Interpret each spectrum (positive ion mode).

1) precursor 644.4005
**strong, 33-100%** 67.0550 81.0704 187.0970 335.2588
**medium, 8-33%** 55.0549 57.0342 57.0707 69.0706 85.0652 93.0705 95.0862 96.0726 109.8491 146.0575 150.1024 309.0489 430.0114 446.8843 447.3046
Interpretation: Low-mass fragments fit 95.0862 C7H11+, 93.0705 C7H9+, 85.0652 C5H9O+, 81.0704 C6H9+, 57.0342 C3H5O+. No confident formula. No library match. Collision energy 27.5.

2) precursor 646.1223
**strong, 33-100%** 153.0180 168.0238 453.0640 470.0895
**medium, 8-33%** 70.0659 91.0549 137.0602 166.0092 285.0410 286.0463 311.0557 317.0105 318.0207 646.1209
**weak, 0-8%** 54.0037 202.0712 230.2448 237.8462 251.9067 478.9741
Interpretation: Low-mass fragments fit 137.0602 C8H9O2+, 91.0549 C7H7+. No confident formula. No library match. Collision energy 27.5.

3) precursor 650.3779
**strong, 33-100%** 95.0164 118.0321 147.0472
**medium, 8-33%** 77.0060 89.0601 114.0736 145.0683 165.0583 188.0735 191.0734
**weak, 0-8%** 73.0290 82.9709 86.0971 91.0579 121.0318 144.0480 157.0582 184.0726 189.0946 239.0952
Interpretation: Low-mass fragments fit 89.0601 C4H9O2+, 86.0971 C5H12N+, 73.0290 C3H5O2+. No confident formula. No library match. Collision energy 27.5.

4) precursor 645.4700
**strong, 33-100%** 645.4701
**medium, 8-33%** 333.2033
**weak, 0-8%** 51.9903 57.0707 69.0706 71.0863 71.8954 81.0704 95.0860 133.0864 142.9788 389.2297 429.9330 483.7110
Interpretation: Best ion formula, uncertain: C37H66NaO7+. Collision energy 27.5.
Peak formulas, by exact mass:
  57.0707 C4H9+
  69.0706 C5H9+
  71.0863 C5H11+
  81.0704 C6H9+
  95.0860 C7H11+
  389.2297 C21H34NaO5+
  645.4701 precursor

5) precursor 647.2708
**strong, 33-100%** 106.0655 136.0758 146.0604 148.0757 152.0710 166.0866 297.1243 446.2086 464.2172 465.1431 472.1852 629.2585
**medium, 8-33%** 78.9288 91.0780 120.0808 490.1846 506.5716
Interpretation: Best ion formula, uncertain: C34H39N4O9+. Likely class: Tetrapyrroles and derivatives. Collision energy 27.5.
Structure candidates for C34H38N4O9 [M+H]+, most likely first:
  C=CC1=C(C)C(Cc2[nH]c(C3c4[nH]c(Cc5[nH]c(C=O)c(C)c5CCO)c(CO)c4C(=O)C3C(=O)O)c(CCC(=O)O)c2C)NC1=O (in silico) (8%)
  CC1=C(C2CO2)C(=O)NC1Cc1[nH]c(C2c3[nH]c(Cc4[nH]c(C=O)c(C)c4CCO)c(C)c3C(=O)C2C(=O)O)c(CCC(=O)O)c1C (in silico) (5%)
  not listed (87%)
Peak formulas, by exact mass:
  106.0655 C7H8N+
  120.0808 C8H10N+
  136.0758 C8H10NO+
  146.0604 C9H8NO+
  148.0757 C9H10NO+
  152.0710 C8H10NO2+
  166.0866 C9H12NO2+
  297.1243 C17H17N2O3+
  446.2086 C26H28N3O4+
  464.2172 C23H32N2O8+•
  472.1852 C24H28N2O8+•
  490.1846 C23H28N3O9+

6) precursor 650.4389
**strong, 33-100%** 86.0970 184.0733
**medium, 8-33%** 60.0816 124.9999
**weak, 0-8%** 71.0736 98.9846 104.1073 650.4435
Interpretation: Likely the lipid PC 25:1;O (C33H65NO9P, [M]+). Collision energy 27.5.
Peak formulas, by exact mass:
  60.0816 C3H10N+
  86.0970 C5H12N+
  124.9999 C2H6O4P+
  184.0733 C5H15NO4P+
  650.4435 precursor

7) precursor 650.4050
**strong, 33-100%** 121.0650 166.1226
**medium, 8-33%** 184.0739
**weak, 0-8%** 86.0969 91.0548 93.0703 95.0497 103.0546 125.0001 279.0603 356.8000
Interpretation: Tentative formulas, best first: C39H56NO7+ 0.76. If right, neutral C39H55NO7, [M+H]+. Assuming C39H56NO7+: main product ions: 166.1226 C10H16NO+, 121.0650 C8H9O+, 103.0546 C8H7+, 95.0497 C6H7O+, 93.0703 C7H9+, 86.0969 C5H12N+. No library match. Collision energy 27.5.

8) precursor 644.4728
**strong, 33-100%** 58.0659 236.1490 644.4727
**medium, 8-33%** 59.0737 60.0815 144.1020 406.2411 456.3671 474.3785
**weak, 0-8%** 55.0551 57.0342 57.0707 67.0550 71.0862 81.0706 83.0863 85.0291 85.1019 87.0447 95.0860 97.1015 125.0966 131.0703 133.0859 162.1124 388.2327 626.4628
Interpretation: Low-mass fragments fit 144.1020 C7H14NO2+, 97.1015 C7H13+. No confident formula. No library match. Collision energy 27.5.

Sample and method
Source given for the study: Marchantia polymorpha
Instrument: Q Exactive
Project: Reference metabolome of Marchantia polymorpha, several tissues, redundant spectra removed
